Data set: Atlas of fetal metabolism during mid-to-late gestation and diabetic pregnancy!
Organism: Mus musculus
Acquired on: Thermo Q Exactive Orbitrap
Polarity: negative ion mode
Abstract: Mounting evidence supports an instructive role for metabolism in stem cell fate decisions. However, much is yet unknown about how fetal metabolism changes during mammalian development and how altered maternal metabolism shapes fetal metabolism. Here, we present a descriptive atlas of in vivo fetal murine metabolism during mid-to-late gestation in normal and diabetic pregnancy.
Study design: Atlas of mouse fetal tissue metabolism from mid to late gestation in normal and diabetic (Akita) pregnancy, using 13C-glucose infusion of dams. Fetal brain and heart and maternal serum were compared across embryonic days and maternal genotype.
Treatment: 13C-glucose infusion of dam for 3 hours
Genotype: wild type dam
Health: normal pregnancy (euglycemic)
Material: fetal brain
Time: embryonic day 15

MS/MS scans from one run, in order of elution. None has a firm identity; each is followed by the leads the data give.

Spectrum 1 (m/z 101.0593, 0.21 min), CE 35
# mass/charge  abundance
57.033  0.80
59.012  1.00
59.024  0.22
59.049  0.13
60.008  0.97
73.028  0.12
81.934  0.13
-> Mass differences fit C3H6 to 59.012. The spectrum may be mixed.

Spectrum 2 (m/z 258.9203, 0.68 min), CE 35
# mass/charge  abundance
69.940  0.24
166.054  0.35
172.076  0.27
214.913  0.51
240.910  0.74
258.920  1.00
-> Reads as inorganic or metal-containing ion. This scan alone may not settle the call. Estimated probability 0.78.

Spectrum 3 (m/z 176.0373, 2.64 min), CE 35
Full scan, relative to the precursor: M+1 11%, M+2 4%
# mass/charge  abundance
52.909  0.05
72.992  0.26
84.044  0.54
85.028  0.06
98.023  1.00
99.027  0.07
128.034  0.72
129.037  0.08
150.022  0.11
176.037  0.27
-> Ion formula C6H10NO3S-; adduct and structure open. This scan alone may not settle the call.

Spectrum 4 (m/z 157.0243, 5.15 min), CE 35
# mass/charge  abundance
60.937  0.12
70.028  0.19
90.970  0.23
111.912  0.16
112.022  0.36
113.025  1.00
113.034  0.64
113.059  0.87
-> Mass differences fit CO2 to 113.034. The spectrum may be mixed.

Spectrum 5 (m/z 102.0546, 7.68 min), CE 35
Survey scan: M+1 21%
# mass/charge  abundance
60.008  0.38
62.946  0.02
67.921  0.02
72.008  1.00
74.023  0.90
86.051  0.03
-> Mass differences fit C2H4 to 74.023, C3H6 to 60.008.

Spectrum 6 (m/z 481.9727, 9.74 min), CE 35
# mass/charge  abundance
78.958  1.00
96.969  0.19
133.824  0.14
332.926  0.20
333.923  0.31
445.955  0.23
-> Reads as inorganic or metal-containing ion. Estimated probability 0.80.

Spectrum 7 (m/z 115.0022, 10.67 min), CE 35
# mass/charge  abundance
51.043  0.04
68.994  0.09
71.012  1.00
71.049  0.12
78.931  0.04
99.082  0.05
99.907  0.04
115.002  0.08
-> Mass differences fit CO2 to 71.012. The spectrum may be mixed.

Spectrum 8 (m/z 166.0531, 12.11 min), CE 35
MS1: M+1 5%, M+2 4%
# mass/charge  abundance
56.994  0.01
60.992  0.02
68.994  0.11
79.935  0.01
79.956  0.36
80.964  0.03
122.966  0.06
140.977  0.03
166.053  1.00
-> Best ion formula, uncertain: C7H9N3P-. Possibly formed in the source.

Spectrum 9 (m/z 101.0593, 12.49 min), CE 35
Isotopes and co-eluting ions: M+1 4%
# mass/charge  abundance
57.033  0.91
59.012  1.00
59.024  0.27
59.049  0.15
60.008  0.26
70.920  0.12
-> Mass differences fit C2H2O to 59.049, C3H6 to 59.012.

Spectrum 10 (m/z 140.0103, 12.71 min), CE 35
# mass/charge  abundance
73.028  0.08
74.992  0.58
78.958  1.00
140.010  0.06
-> Best ion formula, uncertain: C4H2N3O3-. Possibly formed in the source. Some main peaks are unassigned, so the spectrum may be mixed.

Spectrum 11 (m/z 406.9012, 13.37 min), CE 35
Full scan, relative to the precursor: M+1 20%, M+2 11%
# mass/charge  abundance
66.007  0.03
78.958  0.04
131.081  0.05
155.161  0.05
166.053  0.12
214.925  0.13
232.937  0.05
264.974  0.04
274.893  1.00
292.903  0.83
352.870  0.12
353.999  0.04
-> Reads as inorganic or metal-containing ion. Estimated probability 0.80.

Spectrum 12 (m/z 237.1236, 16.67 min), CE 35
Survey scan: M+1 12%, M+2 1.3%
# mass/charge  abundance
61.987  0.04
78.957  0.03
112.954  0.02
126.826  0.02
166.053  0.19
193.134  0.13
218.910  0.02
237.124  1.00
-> Ranked ion formulas (unconfirmed): C12H17N2O3- (50% of fragment height). Mass differences fit CO2 to 193.134.

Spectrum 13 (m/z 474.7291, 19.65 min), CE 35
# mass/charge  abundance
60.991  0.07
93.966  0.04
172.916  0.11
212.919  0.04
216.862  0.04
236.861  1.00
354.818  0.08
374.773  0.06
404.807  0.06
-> Reads as inorganic or metal-containing ion. Estimated probability 0.80.

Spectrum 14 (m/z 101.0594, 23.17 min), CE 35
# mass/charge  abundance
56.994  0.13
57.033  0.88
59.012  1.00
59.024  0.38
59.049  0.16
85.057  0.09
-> Mass differences fit C3H6 to 59.012. The spectrum may be mixed.

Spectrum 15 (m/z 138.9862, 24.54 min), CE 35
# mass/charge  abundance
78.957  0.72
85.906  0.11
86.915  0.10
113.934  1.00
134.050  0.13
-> Reads as inorganic or metal-containing ion. Estimated probability 0.65. The spectrum may be mixed.
